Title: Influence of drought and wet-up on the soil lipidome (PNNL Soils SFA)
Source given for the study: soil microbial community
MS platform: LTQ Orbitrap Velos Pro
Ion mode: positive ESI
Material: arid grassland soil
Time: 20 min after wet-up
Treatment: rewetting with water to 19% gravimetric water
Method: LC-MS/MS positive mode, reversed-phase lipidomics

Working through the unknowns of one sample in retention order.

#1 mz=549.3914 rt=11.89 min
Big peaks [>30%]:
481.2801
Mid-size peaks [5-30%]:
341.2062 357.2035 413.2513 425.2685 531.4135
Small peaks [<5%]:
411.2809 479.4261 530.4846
Tentative composition C36H53O4+. This scan alone may not settle the call. Much of the strong signal is not assigned to this ion.

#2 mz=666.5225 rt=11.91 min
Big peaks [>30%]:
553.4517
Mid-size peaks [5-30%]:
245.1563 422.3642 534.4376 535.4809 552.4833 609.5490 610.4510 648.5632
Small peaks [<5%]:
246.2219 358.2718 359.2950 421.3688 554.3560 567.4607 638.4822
Tentative composition C37H69N4O6+. The selected precursor is its M+1 isotope peak.

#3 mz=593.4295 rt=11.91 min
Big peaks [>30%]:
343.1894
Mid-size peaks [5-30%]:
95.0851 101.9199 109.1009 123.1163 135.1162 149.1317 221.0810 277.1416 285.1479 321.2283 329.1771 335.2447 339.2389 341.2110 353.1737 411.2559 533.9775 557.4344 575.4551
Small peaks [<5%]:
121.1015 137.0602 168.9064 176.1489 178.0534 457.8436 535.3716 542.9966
Small ions: 149.1317 C11H17+, 135.1162 C10H15+, 123.1163 C9H15+, 109.1009 C8H13+, 95.0851 C7H11+. Tentative formulas, best first: C37H57N2O4+ 0.14. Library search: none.

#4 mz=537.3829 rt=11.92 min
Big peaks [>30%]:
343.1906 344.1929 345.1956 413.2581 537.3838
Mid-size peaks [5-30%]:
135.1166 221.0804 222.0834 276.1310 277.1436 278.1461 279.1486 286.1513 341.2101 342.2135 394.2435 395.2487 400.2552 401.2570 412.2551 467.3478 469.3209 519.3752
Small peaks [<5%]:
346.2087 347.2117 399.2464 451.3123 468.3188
Tentative composition C35H51O4+. The selected precursor is its M+2 isotope peak.

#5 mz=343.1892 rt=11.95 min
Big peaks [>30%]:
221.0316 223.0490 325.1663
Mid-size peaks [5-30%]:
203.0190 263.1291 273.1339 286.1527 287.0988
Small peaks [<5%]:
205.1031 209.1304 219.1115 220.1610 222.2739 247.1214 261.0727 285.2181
The ion is C21H27O4+. This scan alone may not settle the call. Much of the strong signal is not assigned to this ion.

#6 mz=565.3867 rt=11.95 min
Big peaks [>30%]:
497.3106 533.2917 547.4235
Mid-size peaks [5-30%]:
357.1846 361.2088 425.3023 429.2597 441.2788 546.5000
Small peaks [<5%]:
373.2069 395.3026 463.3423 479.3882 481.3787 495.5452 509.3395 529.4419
The ion is C36H53O5+. This scan alone may not settle the call. Much of the strong signal is not assigned to this ion.

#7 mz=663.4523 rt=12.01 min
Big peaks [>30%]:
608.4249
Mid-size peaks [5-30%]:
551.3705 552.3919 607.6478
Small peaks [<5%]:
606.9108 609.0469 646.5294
The ion is C42H64O4P+. This scan alone may not settle the call.

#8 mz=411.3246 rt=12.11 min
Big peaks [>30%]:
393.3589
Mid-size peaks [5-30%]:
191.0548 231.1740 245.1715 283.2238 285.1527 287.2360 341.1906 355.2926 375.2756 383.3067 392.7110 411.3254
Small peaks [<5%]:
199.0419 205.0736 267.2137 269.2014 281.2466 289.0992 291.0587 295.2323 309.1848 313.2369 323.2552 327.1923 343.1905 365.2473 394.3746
The ion is C28H43O2+. Another ion of the same compound would help confirm this. Much of the strong signal is not assigned to this ion.
